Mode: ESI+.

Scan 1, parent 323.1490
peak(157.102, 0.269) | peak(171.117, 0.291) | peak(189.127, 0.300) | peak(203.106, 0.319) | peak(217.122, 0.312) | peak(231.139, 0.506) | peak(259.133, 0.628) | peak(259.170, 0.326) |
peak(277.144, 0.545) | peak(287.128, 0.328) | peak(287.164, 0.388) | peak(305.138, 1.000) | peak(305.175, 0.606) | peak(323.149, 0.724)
By mass alone: 171.117 C13H15+. RT 370 s.

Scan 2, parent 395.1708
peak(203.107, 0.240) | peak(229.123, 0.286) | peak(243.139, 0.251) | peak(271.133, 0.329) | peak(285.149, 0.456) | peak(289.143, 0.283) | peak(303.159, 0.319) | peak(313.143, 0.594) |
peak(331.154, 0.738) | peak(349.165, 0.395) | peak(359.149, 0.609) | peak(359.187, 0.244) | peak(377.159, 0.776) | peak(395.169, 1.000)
Unassigned. RT 371 s.

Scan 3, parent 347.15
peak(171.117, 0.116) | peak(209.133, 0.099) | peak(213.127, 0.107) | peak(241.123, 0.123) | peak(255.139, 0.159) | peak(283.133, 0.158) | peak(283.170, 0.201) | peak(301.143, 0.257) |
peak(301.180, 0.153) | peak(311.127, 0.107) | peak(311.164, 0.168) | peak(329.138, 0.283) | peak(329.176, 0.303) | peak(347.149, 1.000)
By mass alone: 171.117 C13H15+. RT 371 s.

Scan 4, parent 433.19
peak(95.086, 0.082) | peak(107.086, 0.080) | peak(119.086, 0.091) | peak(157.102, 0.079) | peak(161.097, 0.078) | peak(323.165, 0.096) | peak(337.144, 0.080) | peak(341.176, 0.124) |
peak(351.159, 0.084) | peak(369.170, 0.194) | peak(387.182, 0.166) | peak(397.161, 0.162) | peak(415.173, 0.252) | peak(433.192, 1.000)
By mass alone: 119.086 C9H11+, 107.086 C8H11+, 95.086 C7H11+. RT 372 s.

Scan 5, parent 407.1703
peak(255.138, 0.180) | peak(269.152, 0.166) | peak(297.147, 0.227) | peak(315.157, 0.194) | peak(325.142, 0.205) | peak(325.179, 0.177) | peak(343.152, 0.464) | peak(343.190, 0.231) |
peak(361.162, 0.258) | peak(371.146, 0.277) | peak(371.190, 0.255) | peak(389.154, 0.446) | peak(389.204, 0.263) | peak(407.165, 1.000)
No annotation. RT 374 s.

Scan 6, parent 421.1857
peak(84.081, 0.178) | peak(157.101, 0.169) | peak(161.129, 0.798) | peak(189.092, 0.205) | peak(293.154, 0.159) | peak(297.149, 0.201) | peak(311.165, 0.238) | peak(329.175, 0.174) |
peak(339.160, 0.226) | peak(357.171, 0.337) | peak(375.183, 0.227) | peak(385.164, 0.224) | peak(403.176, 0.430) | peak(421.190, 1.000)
By mass alone: 161.129 C7H17N2O2+, 84.081 C5H10N+. RT 374 s.

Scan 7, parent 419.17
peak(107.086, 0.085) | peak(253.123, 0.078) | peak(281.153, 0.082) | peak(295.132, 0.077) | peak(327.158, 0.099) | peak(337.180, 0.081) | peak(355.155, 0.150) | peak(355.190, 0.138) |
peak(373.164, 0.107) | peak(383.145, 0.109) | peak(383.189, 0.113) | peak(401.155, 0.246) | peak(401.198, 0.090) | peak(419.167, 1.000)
By mass alone: 107.086 C8H11+. RT 376 s.

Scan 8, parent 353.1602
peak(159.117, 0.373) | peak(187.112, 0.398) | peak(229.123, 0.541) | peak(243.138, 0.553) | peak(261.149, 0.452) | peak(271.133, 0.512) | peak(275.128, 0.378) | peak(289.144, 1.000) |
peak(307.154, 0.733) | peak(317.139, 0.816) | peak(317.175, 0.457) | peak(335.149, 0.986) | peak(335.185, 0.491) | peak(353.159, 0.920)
By mass alone: 159.117 C12H15+. RT 376 s.

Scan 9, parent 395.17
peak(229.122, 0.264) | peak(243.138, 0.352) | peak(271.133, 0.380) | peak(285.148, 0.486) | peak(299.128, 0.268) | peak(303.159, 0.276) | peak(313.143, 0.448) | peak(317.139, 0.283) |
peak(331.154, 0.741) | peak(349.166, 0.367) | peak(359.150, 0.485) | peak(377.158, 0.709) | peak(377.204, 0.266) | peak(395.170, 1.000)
Unassigned. RT 377 s.

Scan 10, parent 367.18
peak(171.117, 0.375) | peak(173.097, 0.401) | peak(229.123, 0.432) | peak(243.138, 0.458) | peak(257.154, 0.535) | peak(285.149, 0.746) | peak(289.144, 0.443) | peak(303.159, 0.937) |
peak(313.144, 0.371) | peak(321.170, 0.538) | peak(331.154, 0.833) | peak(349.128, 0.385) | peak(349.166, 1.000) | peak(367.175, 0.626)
Reads as calcium adduct ion (CaC18H31O5+). RT 378 s.

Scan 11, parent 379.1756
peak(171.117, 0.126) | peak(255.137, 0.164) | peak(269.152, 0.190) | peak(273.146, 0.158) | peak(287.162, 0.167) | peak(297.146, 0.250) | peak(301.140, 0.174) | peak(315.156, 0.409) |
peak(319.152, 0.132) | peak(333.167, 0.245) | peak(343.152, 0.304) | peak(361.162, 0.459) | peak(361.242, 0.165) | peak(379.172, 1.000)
By mass alone: 171.117 C13H15+. RT 379 s.

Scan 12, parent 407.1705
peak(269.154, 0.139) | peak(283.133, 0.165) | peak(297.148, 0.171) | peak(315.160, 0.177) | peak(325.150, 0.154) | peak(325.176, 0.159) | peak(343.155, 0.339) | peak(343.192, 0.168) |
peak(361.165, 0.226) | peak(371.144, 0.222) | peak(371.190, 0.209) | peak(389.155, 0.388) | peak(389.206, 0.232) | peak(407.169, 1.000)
No annotation. RT 380 s.

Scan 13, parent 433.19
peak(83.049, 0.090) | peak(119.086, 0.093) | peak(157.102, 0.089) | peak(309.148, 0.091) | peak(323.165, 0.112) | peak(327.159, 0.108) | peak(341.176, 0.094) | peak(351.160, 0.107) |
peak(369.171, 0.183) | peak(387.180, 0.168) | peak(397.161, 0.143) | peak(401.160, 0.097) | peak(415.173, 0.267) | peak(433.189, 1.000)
By mass alone: 119.086 C9H11+, 83.049 C5H7O+. RT 380 s.

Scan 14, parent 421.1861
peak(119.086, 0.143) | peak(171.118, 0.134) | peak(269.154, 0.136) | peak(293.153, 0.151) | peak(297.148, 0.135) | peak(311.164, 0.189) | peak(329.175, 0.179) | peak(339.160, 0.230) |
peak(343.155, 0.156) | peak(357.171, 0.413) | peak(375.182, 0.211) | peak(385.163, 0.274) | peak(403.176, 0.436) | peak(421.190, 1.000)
By mass alone: 119.086 C9H11+. RT 381 s.

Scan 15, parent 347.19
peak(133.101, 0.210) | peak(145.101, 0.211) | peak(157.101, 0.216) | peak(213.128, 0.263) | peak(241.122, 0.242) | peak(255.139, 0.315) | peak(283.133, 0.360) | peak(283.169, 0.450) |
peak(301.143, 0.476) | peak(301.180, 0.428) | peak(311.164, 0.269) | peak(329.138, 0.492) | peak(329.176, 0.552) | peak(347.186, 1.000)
By mass alone: 133.101 C10H13+. RT 383 s.

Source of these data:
Source given for the study: environmental samples
Instrument: Q Exactive
Study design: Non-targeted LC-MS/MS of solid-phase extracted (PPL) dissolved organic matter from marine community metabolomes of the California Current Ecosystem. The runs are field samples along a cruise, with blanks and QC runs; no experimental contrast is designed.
Run details: extract: PPL solid-phase extraction, methanol elution; material: seawater dissolved organic matter; method: C18 reverse phase, positive ESI, Q Exactive
Project: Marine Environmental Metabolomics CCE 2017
